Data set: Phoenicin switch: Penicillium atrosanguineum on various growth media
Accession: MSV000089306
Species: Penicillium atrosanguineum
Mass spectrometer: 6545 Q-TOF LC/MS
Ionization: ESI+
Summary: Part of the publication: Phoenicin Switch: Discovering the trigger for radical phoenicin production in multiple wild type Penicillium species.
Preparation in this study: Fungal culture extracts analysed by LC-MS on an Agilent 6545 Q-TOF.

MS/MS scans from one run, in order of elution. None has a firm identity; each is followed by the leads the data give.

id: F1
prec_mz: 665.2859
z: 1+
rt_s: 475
130.0636 (0.04)
230.0927 (0.08) "C12H12N3O2+"
289.1428 (0.13)
307.1536 (1.00) "C18H19N4O+"
308.1588 (0.03)
359.1497 (0.57) "C21H19N4O2+"
Call: Tentative composition C40H37N6O4+. Estimated probability 0.64.
Structure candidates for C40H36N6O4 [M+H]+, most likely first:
Asperflocin, O=C1NC(Cc2ccccc2)C(=O)N2C1CC1(C34CC5C(=O)NC(Cc6ccccc6)C(=O)N5C3Nc3ccccc34)c3ccccc3NC21: 0.44
Asperazine, O=C1NC(Cc2c[nH]c3c(C45CC6C(=O)NC(Cc7ccccc7)C(=O)N6C4Nc4ccccc45)cccc23)C(=O)NC1Cc1ccccc1: 0.05
something else: 0.51

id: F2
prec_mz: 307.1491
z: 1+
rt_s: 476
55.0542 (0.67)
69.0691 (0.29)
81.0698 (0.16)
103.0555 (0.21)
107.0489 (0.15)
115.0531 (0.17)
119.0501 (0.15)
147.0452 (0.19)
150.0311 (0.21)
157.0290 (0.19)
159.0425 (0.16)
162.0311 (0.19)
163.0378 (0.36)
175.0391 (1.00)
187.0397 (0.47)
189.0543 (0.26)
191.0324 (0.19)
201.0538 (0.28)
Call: Low-mass fragments fit 81.0698 C6H9+, 69.0691 C5H9+, 55.0542 C4H7+. Formula: undetermined. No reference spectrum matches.

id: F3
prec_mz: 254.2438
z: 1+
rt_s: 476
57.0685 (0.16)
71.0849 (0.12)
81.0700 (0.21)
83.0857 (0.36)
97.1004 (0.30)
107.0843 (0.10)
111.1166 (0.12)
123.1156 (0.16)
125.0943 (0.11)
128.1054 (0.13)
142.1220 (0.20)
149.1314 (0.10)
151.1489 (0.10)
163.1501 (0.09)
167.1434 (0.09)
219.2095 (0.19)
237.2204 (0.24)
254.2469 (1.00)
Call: Formula: undetermined. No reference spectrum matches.

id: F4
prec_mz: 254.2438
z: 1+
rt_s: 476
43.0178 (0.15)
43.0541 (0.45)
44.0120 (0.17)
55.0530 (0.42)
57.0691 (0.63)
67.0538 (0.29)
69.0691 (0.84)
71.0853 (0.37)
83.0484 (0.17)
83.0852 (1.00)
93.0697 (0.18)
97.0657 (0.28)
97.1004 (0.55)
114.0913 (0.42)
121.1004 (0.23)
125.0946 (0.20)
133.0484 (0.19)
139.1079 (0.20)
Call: Low-mass fragments fit 43.0541 C3H7+, 43.0178 C2H3O+. Formula: undetermined. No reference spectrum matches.

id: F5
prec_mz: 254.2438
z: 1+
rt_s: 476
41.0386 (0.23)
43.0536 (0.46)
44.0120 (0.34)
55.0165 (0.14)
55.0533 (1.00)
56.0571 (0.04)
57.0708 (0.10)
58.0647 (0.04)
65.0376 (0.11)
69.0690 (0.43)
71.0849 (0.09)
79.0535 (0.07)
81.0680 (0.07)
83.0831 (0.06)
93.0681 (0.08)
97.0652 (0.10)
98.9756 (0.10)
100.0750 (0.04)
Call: Low-mass fragments fit 43.0536 C3H7+, 41.0386 C3H5+. Formula: undetermined. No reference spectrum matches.

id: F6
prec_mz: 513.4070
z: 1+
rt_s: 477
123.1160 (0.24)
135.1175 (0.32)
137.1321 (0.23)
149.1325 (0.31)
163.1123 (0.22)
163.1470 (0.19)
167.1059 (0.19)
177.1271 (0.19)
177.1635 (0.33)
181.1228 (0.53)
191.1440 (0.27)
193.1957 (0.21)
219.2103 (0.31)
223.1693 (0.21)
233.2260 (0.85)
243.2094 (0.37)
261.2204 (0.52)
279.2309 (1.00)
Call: Ranked ion formulas (unconfirmed): C30H58O4P+ (score 0.70, explains 100%); C32H53N2O3+ (score 0.10, explains 100%). Top candidate: [M+H]+ of C30H57O4P. If C30H58O4P+: main product ions: 261.2204 C18H29O+, 243.2094 C18H27+, 233.2260 C17H29+, 219.2103 C16H27+, 193.1957 C14H25+, 191.1440 C13H19O+, 177.1635 C13H21+, 177.1271 C12H17O+, 163.1470 C12H19+, 163.1123 C11H15O+, 149.1325 C11H17+, 137.1321 C10H17+, 135.1175 C10H15+, 123.1160 C9H15+. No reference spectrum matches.

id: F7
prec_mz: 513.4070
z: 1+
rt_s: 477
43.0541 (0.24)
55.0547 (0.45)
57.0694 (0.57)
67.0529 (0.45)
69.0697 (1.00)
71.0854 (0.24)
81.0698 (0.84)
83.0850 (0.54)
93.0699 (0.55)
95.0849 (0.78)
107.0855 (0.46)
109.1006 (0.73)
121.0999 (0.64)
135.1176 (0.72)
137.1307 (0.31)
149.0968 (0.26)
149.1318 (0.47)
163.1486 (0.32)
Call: Low-mass fragments fit 163.1486 C12H19+, 149.1318 C11H17+, 149.0968 C10H13O+, 135.1176 C10H15+, 109.1006 C8H13+, 107.0855 C8H11+, 95.0849 C7H11+, 93.0699 C7H9+, 83.0850 C6H11+, 81.0698 C6H9+, 71.0854 C5H11+, 69.0697 C5H9+, 57.0694 C4H9+, 55.0547 C4H7+, 43.0541 C3H7+. Ranked ion formulas (unconfirmed): C37H53O+ (score 0.43, explains 88%). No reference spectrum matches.

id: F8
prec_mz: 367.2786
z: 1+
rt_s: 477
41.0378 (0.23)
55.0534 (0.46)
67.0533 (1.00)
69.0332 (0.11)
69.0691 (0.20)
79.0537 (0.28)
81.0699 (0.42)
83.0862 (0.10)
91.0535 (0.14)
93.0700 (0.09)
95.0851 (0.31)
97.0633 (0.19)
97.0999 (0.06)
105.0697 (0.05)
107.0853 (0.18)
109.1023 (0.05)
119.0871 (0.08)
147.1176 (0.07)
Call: Low-mass fragments fit 147.1176 C11H15+, 107.0853 C8H11+, 105.0697 C8H9+, 95.0851 C7H11+, 93.0700 C7H9+, 91.0535 C7H7+, 83.0862 C6H11+, 81.0699 C6H9+, 79.0537 C6H7+, 69.0691 C5H9+, 55.0534 C4H7+, 41.0378 C3H5+. Formula: undetermined. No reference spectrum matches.

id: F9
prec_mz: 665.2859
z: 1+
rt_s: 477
130.0639 (0.03)
228.0744 (0.03)
230.0924 (0.11) "C12H12N3O2+"
289.1424 (0.09)
307.1536 (1.00) "C18H19N4O+"
359.1505 (0.55) "C21H19N4O2+"
Call: Tentative composition C40H37N6O4+. Estimated probability 0.64.
Structure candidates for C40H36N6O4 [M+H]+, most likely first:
Asperflocin, O=C1NC(Cc2ccccc2)C(=O)N2C1CC1(C34CC5C(=O)NC(Cc6ccccc6)C(=O)N5C3Nc3ccccc34)c3ccccc3NC21: 0.44
Asperazine, O=C1NC(Cc2c[nH]c3c(C45CC6C(=O)NC(Cc7ccccc7)C(=O)N6C4Nc4ccccc45)cccc23)C(=O)NC1Cc1ccccc1: 0.05
something else: 0.51

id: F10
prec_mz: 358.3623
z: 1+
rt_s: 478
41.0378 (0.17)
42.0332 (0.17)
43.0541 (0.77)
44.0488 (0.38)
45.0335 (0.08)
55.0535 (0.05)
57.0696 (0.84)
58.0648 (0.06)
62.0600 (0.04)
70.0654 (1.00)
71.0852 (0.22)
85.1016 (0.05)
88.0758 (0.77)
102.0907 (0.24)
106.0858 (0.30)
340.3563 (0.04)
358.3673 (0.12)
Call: Low-mass fragments fit 106.0858 C4H12NO2+, 88.0758 C4H10NO+, 71.0852 C5H11+, 70.0654 C4H8N+, 58.0648 C3H8N+, 57.0696 C4H9+, 55.0535 C4H7+, 45.0335 C2H5O+, 44.0488 C2H6N+, 43.0541 C3H7+, 42.0332 C2H4N+, 41.0378 C3H5+. Formula: undetermined. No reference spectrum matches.

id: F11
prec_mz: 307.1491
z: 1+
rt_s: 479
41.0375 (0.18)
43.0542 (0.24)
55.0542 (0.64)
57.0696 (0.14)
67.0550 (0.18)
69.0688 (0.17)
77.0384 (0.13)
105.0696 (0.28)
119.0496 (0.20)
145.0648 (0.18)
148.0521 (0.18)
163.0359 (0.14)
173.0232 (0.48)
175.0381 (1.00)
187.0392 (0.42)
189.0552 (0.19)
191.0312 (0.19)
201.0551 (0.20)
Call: Low-mass fragments fit 105.0696 C8H9+, 77.0384 C6H5+, 69.0688 C5H9+, 67.0550 C5H7+, 57.0696 C4H9+, 55.0542 C4H7+, 43.0542 C3H7+, 41.0375 C3H5+. Formula: undetermined. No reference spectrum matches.

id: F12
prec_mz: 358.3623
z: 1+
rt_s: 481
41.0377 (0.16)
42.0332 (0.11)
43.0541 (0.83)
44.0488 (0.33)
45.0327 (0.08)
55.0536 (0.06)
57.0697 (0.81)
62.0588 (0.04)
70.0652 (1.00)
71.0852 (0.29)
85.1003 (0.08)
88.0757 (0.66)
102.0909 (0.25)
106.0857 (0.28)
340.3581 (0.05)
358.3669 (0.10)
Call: Low-mass fragments fit 106.0857 C4H12NO2+, 88.0757 C4H10NO+, 85.1003 C6H13+, 71.0852 C5H11+, 70.0652 C4H8N+, 57.0697 C4H9+, 55.0536 C4H7+, 45.0327 C2H5O+, 44.0488 C2H6N+, 43.0541 C3H7+, 42.0332 C2H4N+, 41.0377 C3H5+. Formula: undetermined. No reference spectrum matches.

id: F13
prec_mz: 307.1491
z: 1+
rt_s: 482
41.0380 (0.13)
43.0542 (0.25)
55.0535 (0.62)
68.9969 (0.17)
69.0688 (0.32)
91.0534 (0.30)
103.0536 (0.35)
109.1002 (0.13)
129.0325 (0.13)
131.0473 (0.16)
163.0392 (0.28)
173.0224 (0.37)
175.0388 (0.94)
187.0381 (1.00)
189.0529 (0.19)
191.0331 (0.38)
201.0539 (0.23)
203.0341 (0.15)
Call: Low-mass fragments fit 103.0536 C8H7+, 91.0534 C7H7+, 69.0688 C5H9+, 55.0535 C4H7+, 43.0542 C3H7+, 41.0380 C3H5+. Formula: undetermined. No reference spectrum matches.

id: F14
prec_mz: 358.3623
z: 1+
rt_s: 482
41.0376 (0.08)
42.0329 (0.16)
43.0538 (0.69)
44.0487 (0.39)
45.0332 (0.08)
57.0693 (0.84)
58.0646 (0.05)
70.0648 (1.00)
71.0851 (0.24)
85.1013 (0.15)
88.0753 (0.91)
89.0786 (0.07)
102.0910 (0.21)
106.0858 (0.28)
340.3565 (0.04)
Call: Low-mass fragments fit 106.0858 C4H12NO2+, 88.0753 C4H10NO+, 85.1013 C6H13+, 71.0851 C5H11+, 70.0648 C4H8N+, 57.0693 C4H9+, 45.0332 C2H5O+, 44.0487 C2H6N+, 43.0538 C3H7+, 42.0329 C2H4N+, 41.0376 C3H5+. Formula: undetermined. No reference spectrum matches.

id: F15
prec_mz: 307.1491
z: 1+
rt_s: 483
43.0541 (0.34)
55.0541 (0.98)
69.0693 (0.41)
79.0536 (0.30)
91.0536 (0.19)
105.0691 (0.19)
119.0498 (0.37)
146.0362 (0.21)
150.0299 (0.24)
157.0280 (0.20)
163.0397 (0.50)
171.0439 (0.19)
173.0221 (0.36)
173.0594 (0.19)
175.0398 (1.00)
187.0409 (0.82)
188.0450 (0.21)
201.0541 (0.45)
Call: Low-mass fragments fit 105.0691 C8H9+, 91.0536 C7H7+, 79.0536 C6H7+, 69.0693 C5H9+, 55.0541 C4H7+, 43.0541 C3H7+. Formula: undetermined. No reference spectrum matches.
